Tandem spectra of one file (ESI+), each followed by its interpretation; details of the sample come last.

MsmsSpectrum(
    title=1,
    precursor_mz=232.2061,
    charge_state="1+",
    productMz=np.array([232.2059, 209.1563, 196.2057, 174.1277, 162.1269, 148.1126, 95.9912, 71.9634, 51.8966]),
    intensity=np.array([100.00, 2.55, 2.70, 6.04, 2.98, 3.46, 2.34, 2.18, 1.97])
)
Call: Tentative composition C16H26N+. Elutes at 9.7 min.
Candidates for C16H25N [M+H]+, with the chance of each: N-[2,6-di(propan-2-yl)phenyl]-2-methylpropan-1-imine, CC(C)C=Nc1c(C(C)C)cccc1C(C)C (0.13); CC1=CC2C(C(C)C)CCC(C)(C#N)C2CC1 (0.05); something else (0.82)
Peak assignments: 148.1126 C10H14N+ (C6H12 lost); 162.1269 C11H16N+ (C5H10 lost); 174.1277 C12H16N+ (C4H10 lost); 232.2059 precursor

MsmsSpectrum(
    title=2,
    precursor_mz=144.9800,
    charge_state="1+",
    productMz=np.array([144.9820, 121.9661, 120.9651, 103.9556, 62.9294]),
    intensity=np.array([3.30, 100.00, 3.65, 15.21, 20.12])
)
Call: Reads as inorganic or metal-containing ion. A better scan would help confirm this. Elutes at 9.6 min.

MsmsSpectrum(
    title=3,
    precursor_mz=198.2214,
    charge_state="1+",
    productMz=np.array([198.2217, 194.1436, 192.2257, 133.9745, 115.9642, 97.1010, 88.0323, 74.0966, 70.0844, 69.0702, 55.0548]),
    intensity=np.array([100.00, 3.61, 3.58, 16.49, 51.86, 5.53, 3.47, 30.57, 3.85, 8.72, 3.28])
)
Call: Tentative composition C13H28N+. Elutes at 9.5 min.

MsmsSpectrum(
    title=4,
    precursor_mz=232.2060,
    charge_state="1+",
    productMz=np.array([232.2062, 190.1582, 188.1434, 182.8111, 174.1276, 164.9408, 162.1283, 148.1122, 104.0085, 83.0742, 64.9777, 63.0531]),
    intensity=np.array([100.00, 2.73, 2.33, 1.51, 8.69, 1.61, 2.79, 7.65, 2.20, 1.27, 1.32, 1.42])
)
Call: Ion C16H26N+, likely [M+H]+ of C16H25N; structure open. Elutes at 9.3 min.
Peak assignments: 148.1122 C10H14N+ (C6H12 lost); 162.1283 C11H16N+ (C5H10 lost); 174.1276 C12H16N+ (C4H10 lost); 188.1434 C13H18N+ (C3H8 lost); 190.1582 C13H20N+ (C3H6 lost); 232.2062 precursor

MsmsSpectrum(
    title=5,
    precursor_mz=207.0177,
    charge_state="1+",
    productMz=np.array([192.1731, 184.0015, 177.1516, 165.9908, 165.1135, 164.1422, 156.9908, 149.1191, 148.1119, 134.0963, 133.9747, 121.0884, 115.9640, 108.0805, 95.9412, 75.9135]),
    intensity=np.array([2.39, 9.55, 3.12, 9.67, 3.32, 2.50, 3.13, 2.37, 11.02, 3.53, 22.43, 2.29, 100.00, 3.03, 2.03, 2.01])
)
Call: Reads as inorganic or metal-containing ion. Elutes at 9.5 min.

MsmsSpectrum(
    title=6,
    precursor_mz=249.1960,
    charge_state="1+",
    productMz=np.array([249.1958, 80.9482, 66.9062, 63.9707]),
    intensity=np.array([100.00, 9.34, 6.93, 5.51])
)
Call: Tentative composition C15H25N2O+. Elutes at 9.3 min.

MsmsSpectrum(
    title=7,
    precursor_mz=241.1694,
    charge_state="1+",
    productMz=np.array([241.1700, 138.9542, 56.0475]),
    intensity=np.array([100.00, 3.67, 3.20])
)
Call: Tentative composition C16H21N2+. A better scan would help confirm this. Elutes at 9.5 min.

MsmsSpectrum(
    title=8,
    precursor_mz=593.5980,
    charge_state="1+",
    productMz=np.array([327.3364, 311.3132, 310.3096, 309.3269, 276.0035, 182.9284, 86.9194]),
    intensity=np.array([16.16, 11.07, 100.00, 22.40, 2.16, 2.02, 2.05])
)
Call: [M+H]+ of C38H76N2O2; probably CCCCCCCCCCCCCCCCCC(=O)NCCNC(=O)CCCCCCCCCCCCCCCCC or a near isomer. Likely class: Fatty Acyls. Elutes at 9.7 min.
Candidates for C38H76N2O2 [M+H]+, with the chance of each: CCCCCCCCCCCCCCCCCC(=O)NCCNC(=O)CCCCCCCCCCCCCCCCC (0.75); something else (0.25)
Peak assignments: 309.3269 C20H41N2+; 310.3096 C20H40NO+; 327.3364 C20H43N2O+

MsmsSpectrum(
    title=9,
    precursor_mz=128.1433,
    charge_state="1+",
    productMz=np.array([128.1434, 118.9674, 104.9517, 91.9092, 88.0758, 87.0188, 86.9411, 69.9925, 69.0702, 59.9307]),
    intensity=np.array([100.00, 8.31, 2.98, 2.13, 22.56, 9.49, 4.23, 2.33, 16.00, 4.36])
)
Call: Composition C8H18N+; not identified further. Elutes at 9.3 min.

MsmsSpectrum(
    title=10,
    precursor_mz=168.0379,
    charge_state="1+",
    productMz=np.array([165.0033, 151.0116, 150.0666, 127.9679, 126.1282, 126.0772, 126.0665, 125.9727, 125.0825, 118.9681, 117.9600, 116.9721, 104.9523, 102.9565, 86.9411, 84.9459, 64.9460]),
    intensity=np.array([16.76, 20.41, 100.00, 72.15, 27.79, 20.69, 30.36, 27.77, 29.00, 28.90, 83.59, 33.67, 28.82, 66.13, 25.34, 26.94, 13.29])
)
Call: Reads as inorganic or metal-containing ion. A better scan would help confirm this. Elutes at 9.5 min.

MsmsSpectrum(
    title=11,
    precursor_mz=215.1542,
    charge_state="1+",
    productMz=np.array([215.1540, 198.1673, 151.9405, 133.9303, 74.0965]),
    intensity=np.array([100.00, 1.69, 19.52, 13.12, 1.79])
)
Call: Tentative composition C14H19N2+. Another ion of the same compound would help confirm this. Elutes at 9.6 min.

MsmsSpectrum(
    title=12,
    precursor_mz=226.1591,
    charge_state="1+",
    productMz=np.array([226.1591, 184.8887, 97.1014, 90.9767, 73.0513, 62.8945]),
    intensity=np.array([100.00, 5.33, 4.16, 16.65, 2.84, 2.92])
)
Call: Composition C16H20N+; not identified further. A better scan would help confirm this. Elutes at 9.2 min.

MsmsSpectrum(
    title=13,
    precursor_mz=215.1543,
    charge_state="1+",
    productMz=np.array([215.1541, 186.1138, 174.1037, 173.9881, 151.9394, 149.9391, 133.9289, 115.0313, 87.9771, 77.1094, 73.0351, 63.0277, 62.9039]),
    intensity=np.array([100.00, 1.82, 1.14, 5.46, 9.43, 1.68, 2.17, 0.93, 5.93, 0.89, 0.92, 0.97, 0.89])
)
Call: Reads as inorganic or metal-containing ion. Elutes at 9.3 min.

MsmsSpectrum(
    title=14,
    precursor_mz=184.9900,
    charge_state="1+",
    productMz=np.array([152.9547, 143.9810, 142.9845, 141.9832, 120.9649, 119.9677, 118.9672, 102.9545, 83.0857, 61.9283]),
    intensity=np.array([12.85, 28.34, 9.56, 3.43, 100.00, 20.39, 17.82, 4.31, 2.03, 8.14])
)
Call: Reads as inorganic or metal-containing ion. Elutes at 9.6 min.

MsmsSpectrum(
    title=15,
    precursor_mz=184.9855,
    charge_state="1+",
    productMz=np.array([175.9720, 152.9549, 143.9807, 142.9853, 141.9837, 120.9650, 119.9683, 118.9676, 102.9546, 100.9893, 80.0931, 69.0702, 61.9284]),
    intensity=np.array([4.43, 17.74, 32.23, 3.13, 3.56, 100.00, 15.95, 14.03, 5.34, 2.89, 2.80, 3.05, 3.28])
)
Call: Reads as inorganic or metal-containing ion. Elutes at 9.4 min.

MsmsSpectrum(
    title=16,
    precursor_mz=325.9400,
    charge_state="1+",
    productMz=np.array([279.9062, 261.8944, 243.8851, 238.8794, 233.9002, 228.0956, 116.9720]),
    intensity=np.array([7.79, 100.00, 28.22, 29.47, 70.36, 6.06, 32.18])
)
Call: Reads as inorganic or metal-containing ion. Elutes at 9.7 min.

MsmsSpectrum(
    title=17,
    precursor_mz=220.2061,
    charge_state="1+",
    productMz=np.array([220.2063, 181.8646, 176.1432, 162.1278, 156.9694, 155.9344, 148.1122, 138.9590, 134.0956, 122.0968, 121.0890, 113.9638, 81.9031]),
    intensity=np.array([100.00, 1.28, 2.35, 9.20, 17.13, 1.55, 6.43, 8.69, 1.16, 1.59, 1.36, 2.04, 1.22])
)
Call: Composition C15H26N+; not identified further. A better scan would help confirm this. Elutes at 9.2 min.

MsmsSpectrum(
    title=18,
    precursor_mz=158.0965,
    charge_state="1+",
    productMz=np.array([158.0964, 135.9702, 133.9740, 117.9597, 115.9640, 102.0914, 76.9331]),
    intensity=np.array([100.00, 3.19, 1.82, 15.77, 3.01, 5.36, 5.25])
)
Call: Reads as inorganic or metal-containing ion. Elutes at 9.7 min.

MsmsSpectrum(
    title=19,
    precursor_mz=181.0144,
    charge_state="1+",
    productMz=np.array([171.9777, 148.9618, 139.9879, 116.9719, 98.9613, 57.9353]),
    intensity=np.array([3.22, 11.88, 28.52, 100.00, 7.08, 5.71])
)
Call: Reads as inorganic or metal-containing ion. Elutes at 9.4 min.

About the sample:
Source: Rattus
Instrument: Q Exactive
Preparation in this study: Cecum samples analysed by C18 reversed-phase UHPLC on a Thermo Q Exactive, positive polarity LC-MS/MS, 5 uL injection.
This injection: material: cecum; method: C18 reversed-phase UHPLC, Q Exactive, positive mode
Dataset: SEED - Rat Cecum
Accession: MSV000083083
